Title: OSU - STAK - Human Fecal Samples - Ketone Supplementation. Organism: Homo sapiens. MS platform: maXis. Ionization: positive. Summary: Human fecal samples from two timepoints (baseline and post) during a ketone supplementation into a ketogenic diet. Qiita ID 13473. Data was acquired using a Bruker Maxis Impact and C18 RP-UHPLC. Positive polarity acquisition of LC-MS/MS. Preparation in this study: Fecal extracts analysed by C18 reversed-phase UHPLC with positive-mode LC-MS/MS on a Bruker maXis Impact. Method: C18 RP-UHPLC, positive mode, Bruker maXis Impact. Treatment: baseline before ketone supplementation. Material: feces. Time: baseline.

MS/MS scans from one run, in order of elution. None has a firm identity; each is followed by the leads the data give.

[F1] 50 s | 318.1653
84.047 50
86.098 32
96.045 14 C5H6NO+
102.056 100 C4H8NO2+
113.071 8 C5H9N2O+
116.071 9 C5H10NO2+
124.039 26 C6H6NO2+
130.066 9 C9H8N+
132.103 29 C6H14NO2+
141.065 76 C6H9N2O2+
142.050 11 C6H8NO3+
144.080 9 C10H10N+
150.064 9
159.077 80 C6H11N2O3+
170.058 8
187.072 9
197.127 33
243.131 12
Interpretation: Likely formula C13H23N3O6 ([M+H]+, ion C13H24N3O6+). A better scan would help confirm this.
Chance of each structure for C13H23N3O6 [M+H]+: Asp-Leu-Ala, CC(C)CC(NC(=O)C(N)CC(=O)O)C(=O)NC(C)C(=O)O, p=0.18; Ile-Asp-Ala, CCC(C)C(N)C(=O)NC(CC(=O)O)C(=O)NC(C)C(=O)O, p=0.16; Asp-Ile-Ala, CCC(C)C(NC(=O)C(N)CC(=O)O)C(=O)NC(C)C(=O)O, p=0.14; Leu-Asp-Ala, CC(C)CC(N)C(=O)NC(CC(=O)O)C(=O)NC(C)C(=O)O, p=0.12; none of these, p=0.40

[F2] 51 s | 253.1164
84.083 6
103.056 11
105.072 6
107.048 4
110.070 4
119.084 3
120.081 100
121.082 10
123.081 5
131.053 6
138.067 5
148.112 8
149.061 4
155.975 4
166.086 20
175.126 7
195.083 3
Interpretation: By mass alone: 148.112 C10H14N+. Tentative formulas, best first: C12H17N2O4+ 0.14. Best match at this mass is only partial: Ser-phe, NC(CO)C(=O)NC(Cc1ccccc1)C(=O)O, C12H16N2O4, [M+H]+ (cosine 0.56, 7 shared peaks).

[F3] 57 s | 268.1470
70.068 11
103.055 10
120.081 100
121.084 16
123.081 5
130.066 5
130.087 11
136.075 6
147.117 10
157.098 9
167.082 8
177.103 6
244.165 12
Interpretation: By mass alone: 147.117 C11H15+, 123.081 C8H11O+, 120.081 C8H10N+. Often a marker: 120.081 (phenylalanine immonium); isomers are possible. No confident formula. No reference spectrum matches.

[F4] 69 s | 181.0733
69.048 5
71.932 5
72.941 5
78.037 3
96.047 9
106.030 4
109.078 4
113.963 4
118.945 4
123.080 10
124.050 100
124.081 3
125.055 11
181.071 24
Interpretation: By mass alone: 124.050 C5H6N3O+, 123.080 C8H11O+. No confident formula. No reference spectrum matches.

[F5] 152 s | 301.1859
70.068 15
72.083 50
86.098 40
98.025 12
110.071 13 C5H8N3+
115.085 10
116.071 19 C5H10NO2+
127.087 20 C6H11N2O+
130.097 12 C5H12N3O+
142.087 100
143.082 10 C6H11N2O2+
143.117 44 C7H15N2O+
158.091 31 C6H12N3O2+
175.118 92 C6H15N4O2+
185.164 47 C10H21N2O+
187.107 73 C8H15N2O3+
257.160 38 C11H21N4O3+
274.186 34
Interpretation: Ion formula probably C13H25N4O4+. The call may need more than this one scan.
Chance of each structure for C13H24N4O4 [M+H]+: CC(C)CC(N)C(=O)NCC(=O)N1CC(O)CC1C(N)=O (in silico), p=0.08; CCC(C)C(N)C(=O)NCC(=O)N1CC(O)CC1C(N)=O (in silico), p=0.04; none of these, p=0.88

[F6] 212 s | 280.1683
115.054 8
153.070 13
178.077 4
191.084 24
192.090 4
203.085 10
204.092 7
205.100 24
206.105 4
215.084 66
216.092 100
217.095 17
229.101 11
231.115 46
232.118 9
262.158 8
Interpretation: The ion is C19H22NO+.

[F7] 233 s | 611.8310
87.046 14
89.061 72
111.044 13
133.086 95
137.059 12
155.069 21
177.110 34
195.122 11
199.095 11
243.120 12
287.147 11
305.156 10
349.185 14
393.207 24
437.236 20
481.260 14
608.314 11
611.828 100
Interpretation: By mass alone: 133.086 C6H13O3+, 111.044 C6H7O2+. Often a marker: 133.086 (polyethylene glycol unit); isomers are possible. No confident formula. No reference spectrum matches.

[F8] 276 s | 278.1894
91.055 39
105.071 58 C8H9+
115.054 12 C9H7+
117.071 63 C9H9+
155.084 32
178.076 24
179.085 52 C14H11+
191.084 100 C15H11+
192.089 29
193.098 11
203.085 24
204.092 32
205.100 47 C16H13+
218.107 65
219.112 11
233.132 74 C18H17+
234.138 15
278.191 31 precursor
Interpretation: The ion is C20H24N+. Likely class: Dibenzocycloheptenes. A better scan would help confirm this.

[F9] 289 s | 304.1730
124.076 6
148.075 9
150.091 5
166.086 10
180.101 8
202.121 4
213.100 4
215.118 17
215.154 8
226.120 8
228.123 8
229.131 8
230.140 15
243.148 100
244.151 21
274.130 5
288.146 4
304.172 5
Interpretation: Likely formula C17H22N2O3 ([M+H]+, ion C17H23N2O3+). What was isolated is the M+1 isotope of that ion.

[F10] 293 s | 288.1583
115.053 12 C9H7+
121.101 7 C9H13+
131.048 6
132.053 5
137.060 63 C8H9O2+
138.065 4
143.048 20 C10H7O+
145.052 4
159.115 4
160.052 12 C10H8O2+•
161.057 6
171.044 15 C11H7O2+
175.074 11 C11H11O2+
188.044 4
201.093 5
203.069 100
204.070 16
288.158 24 precursor
Interpretation: Ion formula probably C17H22NO3+. The call may need more than this one scan.

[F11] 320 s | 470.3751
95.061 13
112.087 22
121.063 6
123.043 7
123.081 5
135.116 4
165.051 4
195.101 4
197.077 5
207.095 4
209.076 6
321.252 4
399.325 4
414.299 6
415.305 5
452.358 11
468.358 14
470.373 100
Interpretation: By mass alone: 135.116 C10H15+, 123.081 C8H11O+, 112.087 C5H10N3+, 95.061 C5H7N2+. No confident formula. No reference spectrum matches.

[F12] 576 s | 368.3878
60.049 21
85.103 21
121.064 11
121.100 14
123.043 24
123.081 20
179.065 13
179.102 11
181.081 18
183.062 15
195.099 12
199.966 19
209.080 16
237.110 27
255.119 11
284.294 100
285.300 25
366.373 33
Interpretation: Ion formula probably C24H50NO+.
